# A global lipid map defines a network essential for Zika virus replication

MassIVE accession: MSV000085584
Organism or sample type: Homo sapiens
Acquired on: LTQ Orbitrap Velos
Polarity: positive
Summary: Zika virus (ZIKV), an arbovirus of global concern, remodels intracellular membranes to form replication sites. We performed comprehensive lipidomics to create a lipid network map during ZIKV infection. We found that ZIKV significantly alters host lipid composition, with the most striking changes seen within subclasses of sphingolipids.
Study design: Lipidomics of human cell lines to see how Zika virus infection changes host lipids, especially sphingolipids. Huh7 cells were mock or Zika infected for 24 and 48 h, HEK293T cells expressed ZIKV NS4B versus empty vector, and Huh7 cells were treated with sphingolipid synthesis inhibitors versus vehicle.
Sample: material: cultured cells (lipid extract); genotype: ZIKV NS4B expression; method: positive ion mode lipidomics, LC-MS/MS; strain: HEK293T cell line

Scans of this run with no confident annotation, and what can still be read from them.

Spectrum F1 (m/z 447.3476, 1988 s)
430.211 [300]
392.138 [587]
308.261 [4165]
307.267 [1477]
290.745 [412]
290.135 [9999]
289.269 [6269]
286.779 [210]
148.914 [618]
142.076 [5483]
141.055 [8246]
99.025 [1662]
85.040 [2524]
Ion formula probably C28H47O4+. This scan alone may not settle the call. Some main peaks are unassigned, so the spectrum may be mixed.

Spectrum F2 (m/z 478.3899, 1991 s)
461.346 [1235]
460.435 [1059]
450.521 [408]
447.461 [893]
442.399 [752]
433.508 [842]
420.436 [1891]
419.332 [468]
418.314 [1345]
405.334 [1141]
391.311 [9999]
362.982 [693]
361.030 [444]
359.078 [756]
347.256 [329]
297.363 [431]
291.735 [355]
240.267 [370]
Ion formula probably C29H52NO4+.

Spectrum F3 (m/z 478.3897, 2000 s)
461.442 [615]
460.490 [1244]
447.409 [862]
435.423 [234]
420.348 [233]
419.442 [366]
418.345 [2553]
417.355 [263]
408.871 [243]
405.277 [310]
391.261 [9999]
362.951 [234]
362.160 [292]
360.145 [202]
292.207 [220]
Ion formula probably C29H52NO4+. This scan alone may not settle the call. Some main peaks are unassigned, so the spectrum may be mixed.

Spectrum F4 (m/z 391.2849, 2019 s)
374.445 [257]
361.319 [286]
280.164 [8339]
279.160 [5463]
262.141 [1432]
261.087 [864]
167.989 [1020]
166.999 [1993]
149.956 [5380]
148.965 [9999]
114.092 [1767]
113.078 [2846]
Ion formula probably C24H39O4+. Some main peaks are unassigned, so the spectrum may be mixed.

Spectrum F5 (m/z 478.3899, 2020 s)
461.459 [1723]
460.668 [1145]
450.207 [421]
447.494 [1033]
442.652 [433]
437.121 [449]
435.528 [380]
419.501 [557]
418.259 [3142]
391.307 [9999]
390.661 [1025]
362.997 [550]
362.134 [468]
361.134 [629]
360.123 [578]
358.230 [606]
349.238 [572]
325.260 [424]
Ion formula probably C29H52NO4+.

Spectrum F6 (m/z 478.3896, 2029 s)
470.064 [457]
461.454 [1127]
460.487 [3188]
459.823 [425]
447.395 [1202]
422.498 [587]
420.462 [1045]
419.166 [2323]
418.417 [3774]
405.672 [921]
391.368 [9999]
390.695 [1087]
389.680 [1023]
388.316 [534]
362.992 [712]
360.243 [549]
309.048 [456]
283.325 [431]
Ion formula probably C29H52NO4+. This scan alone may not settle the call. Some main peaks are unassigned, so the spectrum may be mixed.

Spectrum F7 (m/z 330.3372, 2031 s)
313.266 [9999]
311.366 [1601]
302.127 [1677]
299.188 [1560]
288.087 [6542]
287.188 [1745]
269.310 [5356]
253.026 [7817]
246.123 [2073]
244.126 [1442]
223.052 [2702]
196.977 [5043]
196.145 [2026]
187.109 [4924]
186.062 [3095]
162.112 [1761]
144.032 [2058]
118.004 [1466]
Ion formula probably C20H44NO2+. Some main peaks are unassigned, so the spectrum may be mixed.

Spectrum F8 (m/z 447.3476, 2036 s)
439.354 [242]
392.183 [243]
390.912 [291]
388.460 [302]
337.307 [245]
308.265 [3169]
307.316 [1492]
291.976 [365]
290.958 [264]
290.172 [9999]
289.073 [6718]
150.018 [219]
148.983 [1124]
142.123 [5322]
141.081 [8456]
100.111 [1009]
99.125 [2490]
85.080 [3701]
Ion formula probably C28H47O4+. This scan alone may not settle the call. Some main peaks are unassigned, so the spectrum may be mixed.

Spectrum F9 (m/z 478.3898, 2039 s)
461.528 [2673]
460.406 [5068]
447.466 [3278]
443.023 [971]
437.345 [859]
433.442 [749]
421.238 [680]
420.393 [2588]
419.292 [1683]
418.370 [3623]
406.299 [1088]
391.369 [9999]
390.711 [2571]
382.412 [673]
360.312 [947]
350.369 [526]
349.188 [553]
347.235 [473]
Ion formula probably C29H52NO4+. This scan alone may not settle the call.
